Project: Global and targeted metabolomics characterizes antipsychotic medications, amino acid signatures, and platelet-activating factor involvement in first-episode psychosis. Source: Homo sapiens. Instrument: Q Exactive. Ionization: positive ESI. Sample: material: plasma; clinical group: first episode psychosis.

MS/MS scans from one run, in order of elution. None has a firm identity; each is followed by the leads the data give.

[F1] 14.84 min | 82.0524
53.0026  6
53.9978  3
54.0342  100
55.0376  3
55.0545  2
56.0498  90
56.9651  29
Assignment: Small ions: 54.0342 C3H4N+.

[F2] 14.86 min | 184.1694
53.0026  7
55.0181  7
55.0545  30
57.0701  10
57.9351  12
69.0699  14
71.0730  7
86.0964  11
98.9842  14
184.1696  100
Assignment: Ion formula probably C11H22NO+. (p = 0.71).
Annotated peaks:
m/z 184.1696 precursor
m/z 86.0964 C5H12N+ loss of C6H10O
m/z 69.0699 C5H9+
m/z 57.0701 C4H9+
m/z 55.0545 C4H7+
m/z 55.0181 C3H3O+
m/z 53.0026 C3HO+

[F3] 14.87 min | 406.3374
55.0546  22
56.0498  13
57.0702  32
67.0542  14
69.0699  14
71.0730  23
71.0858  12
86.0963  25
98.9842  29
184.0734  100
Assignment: Small ions: 86.0963 C5H12N+, 71.0858 C5H11+, 69.0699 C5H9+, 67.0542 C5H7+, 57.0702 C4H9+, 56.0498 C3H6N+, 55.0546 C4H7+.

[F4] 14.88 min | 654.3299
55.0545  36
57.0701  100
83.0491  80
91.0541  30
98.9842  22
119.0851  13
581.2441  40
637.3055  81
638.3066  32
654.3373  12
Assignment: [M+NH4]+ of C33H50O8P2; best candidate, uncertain: CC(C)(C)c1ccc(OP2(=O)OCC3(CO2)COP(=O)(Oc2ccc(C(C)(C)C)cc2C(C)(C)C)OC3)c(C(C)(C)C)c1. (p = 0.65).
Annotated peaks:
m/z 654.3373 precursor
m/z 637.3055 C33H51O8P2+ loss of NH3
m/z 581.2441 C29H43O8P2+ loss of C4H11N
m/z 119.0851 C9H11+
m/z 98.9842 H4O4P+
m/z 91.0541 C7H7+
m/z 83.0491 C5H7O+
m/z 57.0701 C4H9+
m/z 55.0545 C4H7+
Structure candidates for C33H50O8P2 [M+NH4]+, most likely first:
65% CC(C)(C)c1ccc(OP2(=O)OCC3(CO2)COP(=O)(Oc2ccc(C(C)(C)C)cc2C(C)(C)C)OC3)c(C(C)(C)C)c1
35% none of these

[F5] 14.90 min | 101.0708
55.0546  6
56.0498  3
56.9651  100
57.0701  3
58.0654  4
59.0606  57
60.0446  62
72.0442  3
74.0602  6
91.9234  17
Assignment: The ion is C4H9N2O+. (p = 0.95).
Annotated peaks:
m/z 74.0602 C3H8NO+ loss of HCN
m/z 60.0446 C2H6NO+ loss of C2H3N
m/z 59.0606 C2H7N2+ loss of C2H2O
m/z 58.0654 C3H8N+ loss of HNCO

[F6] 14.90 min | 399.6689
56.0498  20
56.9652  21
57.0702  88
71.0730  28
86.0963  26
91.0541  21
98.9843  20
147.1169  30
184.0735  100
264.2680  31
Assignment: Small ions: 147.1169 C11H15+, 91.0541 C7H7+, 86.0963 C5H12N+, 57.0702 C4H9+, 56.0498 C3H6N+.

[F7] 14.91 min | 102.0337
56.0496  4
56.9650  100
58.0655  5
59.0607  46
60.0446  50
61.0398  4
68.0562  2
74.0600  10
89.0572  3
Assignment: Unassigned.

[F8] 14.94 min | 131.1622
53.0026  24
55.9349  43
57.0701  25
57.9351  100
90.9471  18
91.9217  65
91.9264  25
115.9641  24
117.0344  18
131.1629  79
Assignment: Ion formula probably C8H20N+. What was isolated is the M+1 isotope of that ion.
